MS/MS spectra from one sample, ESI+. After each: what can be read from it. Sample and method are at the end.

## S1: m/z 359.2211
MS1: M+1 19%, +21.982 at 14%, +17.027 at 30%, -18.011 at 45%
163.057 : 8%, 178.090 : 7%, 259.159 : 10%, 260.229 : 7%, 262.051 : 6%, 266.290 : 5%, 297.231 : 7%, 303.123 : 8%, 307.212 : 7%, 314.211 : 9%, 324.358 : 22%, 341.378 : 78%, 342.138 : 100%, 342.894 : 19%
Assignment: Composition C22H31O4+; not identified further. A better scan would help confirm this. Much of the strong signal is not assigned to this ion. RT 79.1 min. CE 35.

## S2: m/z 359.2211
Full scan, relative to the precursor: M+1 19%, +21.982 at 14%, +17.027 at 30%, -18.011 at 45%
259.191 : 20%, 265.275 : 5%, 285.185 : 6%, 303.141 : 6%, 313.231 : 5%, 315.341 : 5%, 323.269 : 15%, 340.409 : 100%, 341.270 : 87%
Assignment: Composition C22H31O4+; not identified further. A better scan would help confirm this. Much of the strong signal is not assigned to this ion. RT 79.1 min. CE 35.

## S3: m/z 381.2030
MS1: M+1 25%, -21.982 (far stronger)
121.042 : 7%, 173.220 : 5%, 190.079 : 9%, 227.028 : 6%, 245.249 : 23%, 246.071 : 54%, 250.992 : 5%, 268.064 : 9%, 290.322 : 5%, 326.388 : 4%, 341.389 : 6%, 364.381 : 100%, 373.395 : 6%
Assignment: Best ion formula, uncertain: C22H30NaO4+. Another ion of the same compound would help confirm this. Much of the strong signal is not assigned to this ion. RT 78.9 min. CE 35.

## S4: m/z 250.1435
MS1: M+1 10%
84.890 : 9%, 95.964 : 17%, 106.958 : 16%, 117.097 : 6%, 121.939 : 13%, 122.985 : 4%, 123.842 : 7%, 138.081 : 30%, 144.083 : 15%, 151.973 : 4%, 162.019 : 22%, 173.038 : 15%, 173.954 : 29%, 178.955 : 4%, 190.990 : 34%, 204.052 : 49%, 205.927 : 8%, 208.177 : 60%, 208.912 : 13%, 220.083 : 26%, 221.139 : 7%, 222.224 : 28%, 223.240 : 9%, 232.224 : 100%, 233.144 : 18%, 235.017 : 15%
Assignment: Best ion formula, uncertain: C14H20NO3+. Another ion of the same compound would help confirm this. Much of the strong signal is not assigned to this ion. RT 79.0 min. CE 35.

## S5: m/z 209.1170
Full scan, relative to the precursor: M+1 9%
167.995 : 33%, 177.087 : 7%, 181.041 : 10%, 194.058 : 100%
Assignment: Composition C12H17O3+; not identified further. A better scan would help confirm this. Much of the strong signal is not assigned to this ion. RT 79.0 min. CE 35.

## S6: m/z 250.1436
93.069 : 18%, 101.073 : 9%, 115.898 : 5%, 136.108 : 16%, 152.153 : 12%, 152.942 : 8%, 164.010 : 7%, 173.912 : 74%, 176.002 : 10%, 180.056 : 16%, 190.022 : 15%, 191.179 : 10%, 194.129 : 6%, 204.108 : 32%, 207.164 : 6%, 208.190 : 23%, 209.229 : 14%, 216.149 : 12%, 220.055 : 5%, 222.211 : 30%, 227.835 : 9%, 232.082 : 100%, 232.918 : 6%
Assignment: Best ion formula, uncertain: C14H20NO3+. Another ion of the same compound would help confirm this. Much of the strong signal is not assigned to this ion. RT 79.0 min. CE 35.

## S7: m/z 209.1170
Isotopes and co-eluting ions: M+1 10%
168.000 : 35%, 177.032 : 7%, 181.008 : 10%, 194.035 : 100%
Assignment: Composition C12H17O3+; not identified further. A better scan would help confirm this. Much of the strong signal is not assigned to this ion. RT 79.0 min. CE 35.

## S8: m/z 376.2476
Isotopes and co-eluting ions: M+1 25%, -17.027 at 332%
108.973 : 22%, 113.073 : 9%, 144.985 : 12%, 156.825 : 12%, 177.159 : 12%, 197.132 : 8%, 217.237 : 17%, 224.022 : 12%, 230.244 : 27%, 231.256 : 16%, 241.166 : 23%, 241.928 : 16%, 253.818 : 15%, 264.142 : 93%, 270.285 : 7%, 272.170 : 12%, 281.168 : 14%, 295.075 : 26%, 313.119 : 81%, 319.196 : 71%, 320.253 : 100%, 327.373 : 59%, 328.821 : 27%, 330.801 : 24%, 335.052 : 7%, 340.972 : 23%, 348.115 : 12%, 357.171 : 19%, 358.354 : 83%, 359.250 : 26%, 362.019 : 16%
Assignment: Best ion formula, uncertain: C22H34NO4+. A better scan would help confirm this. Much of the strong signal is not assigned to this ion. RT 79.1 min. CE 35.

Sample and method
Listed for the study as a whole: Petroselinum crispum, blank sample
Instrument: LTQ-FT (Thermo Fisher Scientific)
Sample metadata: treatment: greenhouse grown, 34S labeled; tissue: shoot; cultivar: Paramount; organism: Petroselinum crispum
Study: LC-MS analysis of parsley
